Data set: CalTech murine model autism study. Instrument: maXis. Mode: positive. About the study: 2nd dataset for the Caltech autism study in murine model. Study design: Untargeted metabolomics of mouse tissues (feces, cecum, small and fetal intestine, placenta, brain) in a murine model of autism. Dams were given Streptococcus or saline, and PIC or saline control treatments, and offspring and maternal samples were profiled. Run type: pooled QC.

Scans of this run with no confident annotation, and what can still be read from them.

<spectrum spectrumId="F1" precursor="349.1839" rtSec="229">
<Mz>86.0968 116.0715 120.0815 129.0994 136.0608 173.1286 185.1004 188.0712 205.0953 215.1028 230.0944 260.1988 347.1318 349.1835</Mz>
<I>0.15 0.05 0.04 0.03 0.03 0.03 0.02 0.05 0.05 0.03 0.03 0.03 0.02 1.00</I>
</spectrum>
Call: By mass alone: 173.1286 C8H17N2O2+, 120.0815 C8H10N+, 116.0715 C5H10NO2+, 86.0968 C5H12N+.

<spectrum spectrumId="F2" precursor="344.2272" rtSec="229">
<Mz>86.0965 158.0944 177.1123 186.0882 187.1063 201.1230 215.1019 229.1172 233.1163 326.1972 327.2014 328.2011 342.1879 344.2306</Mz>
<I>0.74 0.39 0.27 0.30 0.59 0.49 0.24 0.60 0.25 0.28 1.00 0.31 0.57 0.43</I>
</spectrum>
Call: Best ion formula, uncertain: C14H34NO8+. The call may need more than this one scan.

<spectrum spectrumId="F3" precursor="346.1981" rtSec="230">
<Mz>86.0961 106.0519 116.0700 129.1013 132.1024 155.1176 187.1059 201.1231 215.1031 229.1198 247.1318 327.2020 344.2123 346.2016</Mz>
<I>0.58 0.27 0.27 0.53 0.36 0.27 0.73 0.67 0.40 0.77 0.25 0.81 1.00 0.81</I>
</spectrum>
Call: By mass alone: 132.1024 C6H14NO2+, 116.0700 C5H10NO2+, 86.0961 C5H12N+.

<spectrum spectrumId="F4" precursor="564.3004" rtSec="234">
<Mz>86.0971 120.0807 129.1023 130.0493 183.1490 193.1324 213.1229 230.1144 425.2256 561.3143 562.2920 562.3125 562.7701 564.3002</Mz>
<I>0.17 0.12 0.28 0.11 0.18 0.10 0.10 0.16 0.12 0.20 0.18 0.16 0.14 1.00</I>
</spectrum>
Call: By mass alone: 130.0493 C5H8NO3+, 129.1023 C6H13N2O+, 120.0807 C8H10N+, 86.0971 C5H12N+.

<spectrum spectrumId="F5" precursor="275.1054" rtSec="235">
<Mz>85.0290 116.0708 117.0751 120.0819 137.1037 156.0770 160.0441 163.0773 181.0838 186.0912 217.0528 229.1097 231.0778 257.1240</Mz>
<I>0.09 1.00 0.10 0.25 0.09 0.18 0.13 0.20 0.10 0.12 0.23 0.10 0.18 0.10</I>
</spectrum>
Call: By mass alone: 116.0708 C5H10NO2+, 85.0290 C4H5O2+.

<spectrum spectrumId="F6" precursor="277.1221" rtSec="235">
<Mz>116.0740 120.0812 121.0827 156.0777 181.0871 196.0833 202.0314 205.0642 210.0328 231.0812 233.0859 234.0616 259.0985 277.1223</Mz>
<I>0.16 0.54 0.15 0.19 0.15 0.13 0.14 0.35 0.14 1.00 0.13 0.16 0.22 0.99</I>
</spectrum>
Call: Mass differences fit C2H6O to 231.0812. By mass alone: 120.0812 C8H10N+. Formula candidates: C11H21N2O4S+, score 0.18.

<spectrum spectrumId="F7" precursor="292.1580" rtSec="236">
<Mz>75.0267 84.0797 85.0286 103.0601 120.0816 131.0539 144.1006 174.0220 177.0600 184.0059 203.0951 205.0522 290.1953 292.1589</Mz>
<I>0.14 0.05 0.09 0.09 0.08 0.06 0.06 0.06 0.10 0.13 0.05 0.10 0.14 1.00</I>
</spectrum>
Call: By mass alone: 120.0816 C8H10N+, 85.0286 C4H5O2+.

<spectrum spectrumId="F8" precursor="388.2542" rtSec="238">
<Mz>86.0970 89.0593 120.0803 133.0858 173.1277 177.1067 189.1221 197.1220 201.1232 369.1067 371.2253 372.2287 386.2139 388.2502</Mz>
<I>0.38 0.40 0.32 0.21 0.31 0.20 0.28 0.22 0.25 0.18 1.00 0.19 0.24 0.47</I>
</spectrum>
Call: Best ion formula, uncertain: C16H38NO9+. The call may need more than this one scan.

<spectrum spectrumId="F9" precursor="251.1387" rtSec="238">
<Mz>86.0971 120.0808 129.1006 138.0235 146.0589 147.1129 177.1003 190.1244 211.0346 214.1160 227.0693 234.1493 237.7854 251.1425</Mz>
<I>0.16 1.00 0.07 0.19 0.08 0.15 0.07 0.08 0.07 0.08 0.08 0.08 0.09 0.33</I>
<annotation>"C5H12N+" "C8H10N+" "" "" "" "C6H15N2O2+" "" "" "" "" "" "" "" ""</annotation>
</spectrum>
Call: Best ion formula, uncertain: C13H19N2O3+.

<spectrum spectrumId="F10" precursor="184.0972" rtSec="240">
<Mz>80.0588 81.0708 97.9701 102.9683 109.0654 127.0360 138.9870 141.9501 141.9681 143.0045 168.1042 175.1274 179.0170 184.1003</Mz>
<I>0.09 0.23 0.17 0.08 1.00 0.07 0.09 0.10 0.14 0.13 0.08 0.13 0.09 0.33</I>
<annotation>"" "C6H9+" "" "" "C7H9O+ loss of C2H5NO2" "" "" "" "" "" "" "" "" ""</annotation>
</spectrum>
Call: Best ion formula, uncertain: C9H14NO3+.

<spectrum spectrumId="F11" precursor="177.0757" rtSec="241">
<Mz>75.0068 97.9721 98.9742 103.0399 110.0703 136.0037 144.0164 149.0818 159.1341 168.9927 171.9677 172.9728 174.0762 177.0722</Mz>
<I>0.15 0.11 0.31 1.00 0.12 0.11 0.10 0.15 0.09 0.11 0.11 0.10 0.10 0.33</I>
<annotation>"C2H3O3+" "" "" "C4H7O3+ loss of C3H6O2" "" "" "" "C6H13O4+ loss of CO" "" "" "" "" "" ""</annotation>
</spectrum>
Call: C7H13O5+; most likely C7H12O5 as [M+H]+. No structure assigned.

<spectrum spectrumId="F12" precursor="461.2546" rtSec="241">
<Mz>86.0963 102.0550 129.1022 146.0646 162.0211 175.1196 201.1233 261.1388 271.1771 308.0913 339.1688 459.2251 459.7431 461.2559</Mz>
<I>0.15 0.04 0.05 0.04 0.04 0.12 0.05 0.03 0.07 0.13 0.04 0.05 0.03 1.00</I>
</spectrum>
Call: By mass alone: 102.0550 C4H8NO2+, 86.0963 C5H12N+.

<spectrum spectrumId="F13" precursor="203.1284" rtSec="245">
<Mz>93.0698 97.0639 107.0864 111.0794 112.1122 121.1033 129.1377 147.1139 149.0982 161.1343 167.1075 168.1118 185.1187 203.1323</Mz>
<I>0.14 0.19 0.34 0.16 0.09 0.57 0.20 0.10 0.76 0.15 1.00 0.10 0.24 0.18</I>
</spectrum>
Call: Best ion formula, uncertain: C10H19O4+. The call may need more than this one scan.

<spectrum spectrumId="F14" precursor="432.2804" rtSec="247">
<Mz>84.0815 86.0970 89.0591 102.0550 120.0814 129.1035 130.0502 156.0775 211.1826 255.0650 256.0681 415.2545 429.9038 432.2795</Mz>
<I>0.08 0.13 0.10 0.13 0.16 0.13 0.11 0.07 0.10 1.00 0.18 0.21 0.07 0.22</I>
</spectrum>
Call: Best ion formula, uncertain: C18H42NO10+. The call may need more than this one scan.

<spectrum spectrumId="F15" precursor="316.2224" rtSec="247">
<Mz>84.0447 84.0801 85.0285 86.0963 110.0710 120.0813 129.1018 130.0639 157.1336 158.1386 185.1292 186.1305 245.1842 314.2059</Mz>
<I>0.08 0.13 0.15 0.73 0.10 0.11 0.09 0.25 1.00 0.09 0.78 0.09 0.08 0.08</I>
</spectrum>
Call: By mass alone: 157.1336 C8H17N2O+, 110.0710 C5H8N3+, 86.0963 C5H12N+, 85.0285 C4H5O2+, 84.0801 C5H10N+, 84.0447 C4H6NO+.
